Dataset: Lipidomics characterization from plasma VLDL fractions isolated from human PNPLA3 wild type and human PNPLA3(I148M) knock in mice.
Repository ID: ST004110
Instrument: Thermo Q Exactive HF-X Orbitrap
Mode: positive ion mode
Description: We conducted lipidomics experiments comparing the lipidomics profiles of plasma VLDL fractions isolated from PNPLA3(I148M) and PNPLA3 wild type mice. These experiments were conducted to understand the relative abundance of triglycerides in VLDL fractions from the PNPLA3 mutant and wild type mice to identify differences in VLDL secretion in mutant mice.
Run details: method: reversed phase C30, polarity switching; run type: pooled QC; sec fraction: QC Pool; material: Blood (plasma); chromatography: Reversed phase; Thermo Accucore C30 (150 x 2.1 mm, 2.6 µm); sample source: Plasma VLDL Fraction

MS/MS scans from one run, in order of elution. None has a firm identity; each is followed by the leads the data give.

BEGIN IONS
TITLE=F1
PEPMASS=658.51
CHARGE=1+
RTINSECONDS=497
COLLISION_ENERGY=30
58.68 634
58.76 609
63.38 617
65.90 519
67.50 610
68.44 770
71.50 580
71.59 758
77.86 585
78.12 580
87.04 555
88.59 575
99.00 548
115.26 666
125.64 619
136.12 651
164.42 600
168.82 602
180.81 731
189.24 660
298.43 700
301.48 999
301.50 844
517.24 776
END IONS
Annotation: Ion formula C33H72NO11+; adduct and structure open. This scan alone may not settle the call.

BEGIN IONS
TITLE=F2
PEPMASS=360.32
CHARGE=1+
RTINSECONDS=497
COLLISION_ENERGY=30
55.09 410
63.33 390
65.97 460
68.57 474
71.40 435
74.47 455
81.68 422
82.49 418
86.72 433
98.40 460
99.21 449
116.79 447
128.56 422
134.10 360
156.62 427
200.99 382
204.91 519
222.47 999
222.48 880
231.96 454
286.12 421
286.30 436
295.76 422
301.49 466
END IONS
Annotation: Ion formula C22H43NNaO+; adduct and structure open. This ion alone may not settle the call.

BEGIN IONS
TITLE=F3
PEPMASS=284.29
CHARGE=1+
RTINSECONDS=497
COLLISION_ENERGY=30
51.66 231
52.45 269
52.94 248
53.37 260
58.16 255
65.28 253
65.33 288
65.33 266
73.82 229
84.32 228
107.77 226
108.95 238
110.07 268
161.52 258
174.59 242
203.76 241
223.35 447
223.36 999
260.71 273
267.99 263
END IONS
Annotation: Ion formula probably C18H38NO+. This ion alone may not settle the call.

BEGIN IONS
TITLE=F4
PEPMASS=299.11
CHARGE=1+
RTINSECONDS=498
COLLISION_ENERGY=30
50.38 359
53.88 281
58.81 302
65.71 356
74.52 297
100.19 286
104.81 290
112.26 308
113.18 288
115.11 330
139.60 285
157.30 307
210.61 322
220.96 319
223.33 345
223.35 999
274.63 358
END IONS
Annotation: Ion formula probably C12H20NaO7+. This spectrum alone may not be enough to confirm it.

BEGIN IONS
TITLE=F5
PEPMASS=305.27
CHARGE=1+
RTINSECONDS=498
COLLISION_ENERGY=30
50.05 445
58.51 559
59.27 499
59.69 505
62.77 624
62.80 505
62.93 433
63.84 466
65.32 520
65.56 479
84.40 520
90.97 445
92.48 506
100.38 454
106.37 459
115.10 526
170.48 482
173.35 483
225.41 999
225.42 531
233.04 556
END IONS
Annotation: Ion formula C17H37O4+; adduct and structure open. This scan alone may not settle the call.

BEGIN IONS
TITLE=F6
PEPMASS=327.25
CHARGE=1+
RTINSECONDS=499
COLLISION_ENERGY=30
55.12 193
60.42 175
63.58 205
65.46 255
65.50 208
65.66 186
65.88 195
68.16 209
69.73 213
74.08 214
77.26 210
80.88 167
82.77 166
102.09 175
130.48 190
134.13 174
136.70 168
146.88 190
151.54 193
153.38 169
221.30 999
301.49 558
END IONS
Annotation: Ion formula probably C17H36NaO4+. This ion alone may not settle the call.

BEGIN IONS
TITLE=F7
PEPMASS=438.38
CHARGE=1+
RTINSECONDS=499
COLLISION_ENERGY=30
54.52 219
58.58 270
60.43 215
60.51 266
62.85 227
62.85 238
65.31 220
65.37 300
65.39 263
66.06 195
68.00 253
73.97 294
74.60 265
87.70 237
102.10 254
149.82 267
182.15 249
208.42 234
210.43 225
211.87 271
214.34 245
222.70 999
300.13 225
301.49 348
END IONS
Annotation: Ion formula C23H52NO6+; adduct and structure open. This scan alone may not settle the call.

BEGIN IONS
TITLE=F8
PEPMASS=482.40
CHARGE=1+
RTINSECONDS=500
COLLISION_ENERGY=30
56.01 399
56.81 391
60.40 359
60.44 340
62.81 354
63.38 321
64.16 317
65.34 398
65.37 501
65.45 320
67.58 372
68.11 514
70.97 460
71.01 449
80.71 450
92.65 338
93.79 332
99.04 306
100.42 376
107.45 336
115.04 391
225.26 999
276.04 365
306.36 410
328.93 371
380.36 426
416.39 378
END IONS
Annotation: Ion formula C25H56NO7+; adduct and structure open. This scan alone may not settle the call.

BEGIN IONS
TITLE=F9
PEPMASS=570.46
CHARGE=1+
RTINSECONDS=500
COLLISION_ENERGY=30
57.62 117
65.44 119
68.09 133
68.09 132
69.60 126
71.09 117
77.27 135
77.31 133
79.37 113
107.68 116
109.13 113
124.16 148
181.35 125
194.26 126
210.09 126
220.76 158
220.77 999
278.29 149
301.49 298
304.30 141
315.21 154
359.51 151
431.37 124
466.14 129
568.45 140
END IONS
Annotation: Ion formula C29H64NO9+; adduct and structure open. This scan alone may not settle the call.

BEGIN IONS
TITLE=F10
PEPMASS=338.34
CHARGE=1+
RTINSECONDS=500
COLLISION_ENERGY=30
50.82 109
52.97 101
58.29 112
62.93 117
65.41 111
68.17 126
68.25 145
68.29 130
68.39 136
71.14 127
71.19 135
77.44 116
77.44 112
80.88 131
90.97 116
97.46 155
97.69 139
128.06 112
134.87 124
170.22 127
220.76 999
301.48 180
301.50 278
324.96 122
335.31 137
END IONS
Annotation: Ion formula C22H44NO+; adduct and structure open. This scan alone may not settle the call.

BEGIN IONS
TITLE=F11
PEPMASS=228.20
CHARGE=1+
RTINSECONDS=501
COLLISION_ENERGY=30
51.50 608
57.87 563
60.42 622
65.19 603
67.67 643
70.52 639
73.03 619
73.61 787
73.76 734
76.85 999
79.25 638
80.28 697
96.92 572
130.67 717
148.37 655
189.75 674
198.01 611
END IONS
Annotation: Ion formula C13H26NO2+; adduct and structure open. This scan alone may not settle the call.

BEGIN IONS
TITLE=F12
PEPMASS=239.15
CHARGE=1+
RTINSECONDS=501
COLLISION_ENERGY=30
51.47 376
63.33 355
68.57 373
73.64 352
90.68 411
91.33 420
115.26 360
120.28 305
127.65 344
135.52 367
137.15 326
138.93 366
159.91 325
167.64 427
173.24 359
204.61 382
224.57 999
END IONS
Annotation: Ion formula C10H23O6+; adduct and structure open. This scan alone may not settle the call. The spectrum may be mixed.

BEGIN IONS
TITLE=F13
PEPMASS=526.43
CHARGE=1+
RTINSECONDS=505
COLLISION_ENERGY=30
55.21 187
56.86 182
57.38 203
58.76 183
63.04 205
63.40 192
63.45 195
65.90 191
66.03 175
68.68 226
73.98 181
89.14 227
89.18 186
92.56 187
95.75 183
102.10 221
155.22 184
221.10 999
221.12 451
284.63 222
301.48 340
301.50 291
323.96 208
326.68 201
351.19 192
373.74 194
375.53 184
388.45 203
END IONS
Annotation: Ion formula C27H60NO8+; adduct and structure open. This scan alone may not settle the call.

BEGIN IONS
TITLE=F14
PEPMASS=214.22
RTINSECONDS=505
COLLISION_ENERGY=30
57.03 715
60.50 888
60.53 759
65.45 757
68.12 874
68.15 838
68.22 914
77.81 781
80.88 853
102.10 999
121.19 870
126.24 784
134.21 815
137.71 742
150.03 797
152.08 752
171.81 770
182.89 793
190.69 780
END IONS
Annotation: Ion formula probably C13H28NO+. This spectrum alone may not be enough to confirm it.

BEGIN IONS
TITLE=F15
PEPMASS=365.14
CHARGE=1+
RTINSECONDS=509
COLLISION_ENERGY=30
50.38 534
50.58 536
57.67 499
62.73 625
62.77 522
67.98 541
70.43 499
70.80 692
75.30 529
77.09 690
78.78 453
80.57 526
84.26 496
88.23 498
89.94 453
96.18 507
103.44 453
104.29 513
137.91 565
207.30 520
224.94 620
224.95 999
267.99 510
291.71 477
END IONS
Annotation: Ion formula probably C20H22NaO5+. This ion alone may not settle the call.
